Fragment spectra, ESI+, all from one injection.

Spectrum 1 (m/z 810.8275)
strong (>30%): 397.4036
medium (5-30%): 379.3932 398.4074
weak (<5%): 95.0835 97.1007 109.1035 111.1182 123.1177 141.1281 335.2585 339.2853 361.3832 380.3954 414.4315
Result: Tentative composition C52H108NO4+. This ion alone may not settle the call. Retention 16.1 min.
Fragment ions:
397.4036 C26H53O2+
379.3932 C26H51O+

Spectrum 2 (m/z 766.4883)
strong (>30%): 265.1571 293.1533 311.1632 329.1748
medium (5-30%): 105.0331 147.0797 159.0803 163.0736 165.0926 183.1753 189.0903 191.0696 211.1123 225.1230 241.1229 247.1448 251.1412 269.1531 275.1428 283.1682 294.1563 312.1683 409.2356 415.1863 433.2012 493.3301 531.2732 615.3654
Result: Tentative composition C45H68NO9+. Retention 16.5 min.
Fragment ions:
493.3301 C32H45O4+
433.2012 C27H29O5+
409.2356 C26H33O4+
329.1748 C20H25O4+
311.1632 C20H23O3+
293.1533 C20H21O2+
283.1682 C19H23O2+
275.1428 C20H19O+
269.1531 C18H21O2+
265.1571 C19H21O+
251.1412 C18H19O+
241.1229 C16H17O2+
211.1123 C15H15O+
191.0696 C11H11O3+
189.0903 C12H13O2+
183.1753 C12H23O+
159.0803 C11H11O+
147.0797 C10H11O+
105.0331 C7H5O+

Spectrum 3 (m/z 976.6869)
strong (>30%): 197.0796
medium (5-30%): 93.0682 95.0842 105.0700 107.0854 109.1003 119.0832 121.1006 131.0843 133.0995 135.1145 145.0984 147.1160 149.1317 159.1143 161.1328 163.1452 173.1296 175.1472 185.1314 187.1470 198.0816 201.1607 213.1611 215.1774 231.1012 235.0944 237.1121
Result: Fragments with one fitting formula: 161.1328 C12H17+, 107.0854 C8H11+, 105.0700 C8H9+. Retention 16.9 min.

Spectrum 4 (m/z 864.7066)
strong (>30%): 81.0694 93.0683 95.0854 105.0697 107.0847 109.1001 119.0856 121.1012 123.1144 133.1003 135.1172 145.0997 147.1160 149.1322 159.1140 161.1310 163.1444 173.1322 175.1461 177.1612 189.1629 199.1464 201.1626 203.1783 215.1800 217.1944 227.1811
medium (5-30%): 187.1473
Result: Fragments with one fitting formula: 173.1322 C13H17+, 149.1322 C11H17+, 135.1172 C10H15+, 121.1012 C9H13+, 119.0856 C9H11+, 105.0697 C8H9+, 95.0854 C7H11+. Retention 16.8 min.

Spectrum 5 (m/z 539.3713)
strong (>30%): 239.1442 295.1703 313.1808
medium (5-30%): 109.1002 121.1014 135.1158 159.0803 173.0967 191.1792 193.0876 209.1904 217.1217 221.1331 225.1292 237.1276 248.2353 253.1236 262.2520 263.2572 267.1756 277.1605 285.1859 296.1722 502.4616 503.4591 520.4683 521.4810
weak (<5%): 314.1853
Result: Tentative composition C34H51O5+. Retention 16.1 min.
Fragment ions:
313.1808 C20H25O3+
295.1703 C20H23O2+
285.1859 C19H25O2+
277.1605 C20H21O+
267.1756 C19H23O+
253.1236 C17H17O2+
239.1442 C17H19O+
237.1276 C17H17O+
221.1331 C17H17+
217.1217 C14H17O2+
209.1904 C14H25O+
191.1792 C14H23+
173.0967 C12H13O+
159.0803 C11H11O+
135.1158 C10H15+
121.1014 C9H13+
109.1002 C8H13+

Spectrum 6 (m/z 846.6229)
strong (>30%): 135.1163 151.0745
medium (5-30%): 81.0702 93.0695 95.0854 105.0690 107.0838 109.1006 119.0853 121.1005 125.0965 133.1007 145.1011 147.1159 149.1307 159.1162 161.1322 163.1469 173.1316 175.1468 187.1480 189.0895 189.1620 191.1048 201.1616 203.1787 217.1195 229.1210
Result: Fragments with one fitting formula: 161.1322 C12H17+, 145.1011 C11H13+, 135.1163 C10H15+, 133.1007 C10H13+, 119.0853 C9H11+, 95.0854 C7H11+, 93.0695 C7H9+, 81.0702 C6H9+. Retention 16.7 min.

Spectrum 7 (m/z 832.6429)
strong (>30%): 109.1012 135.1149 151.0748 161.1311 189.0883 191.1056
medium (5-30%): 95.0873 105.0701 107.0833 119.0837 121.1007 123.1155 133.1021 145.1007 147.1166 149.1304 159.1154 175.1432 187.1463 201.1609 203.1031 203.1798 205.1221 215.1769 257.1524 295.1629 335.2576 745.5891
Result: Tentative composition C53H86NO6+. Retention 17.0 min.
Fragment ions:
335.2576 C21H35O3+
257.1524 C17H21O2+
205.1221 C13H17O2+
203.1798 C15H23+
191.1056 C12H15O2+
151.0748 C9H11O2+
147.1166 C11H15+
145.1007 C11H13+
133.1021 C10H13+
121.1007 C9H13+
109.1012 C8H13+
105.0701 C8H9+

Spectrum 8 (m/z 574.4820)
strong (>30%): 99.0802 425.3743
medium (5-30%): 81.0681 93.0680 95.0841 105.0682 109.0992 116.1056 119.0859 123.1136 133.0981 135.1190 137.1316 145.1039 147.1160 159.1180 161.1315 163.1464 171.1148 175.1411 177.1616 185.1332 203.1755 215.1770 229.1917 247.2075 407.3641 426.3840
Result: Fragments with one fitting formula: 159.1180 C12H15+, 119.0859 C9H11+. Retention 17.0 min.

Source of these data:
Source: Euphorbia cyparissias
Acquired on: Maxis II q-TOF
Preparation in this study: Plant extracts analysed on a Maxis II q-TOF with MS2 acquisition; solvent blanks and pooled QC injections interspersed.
Dataset: Various plant parts
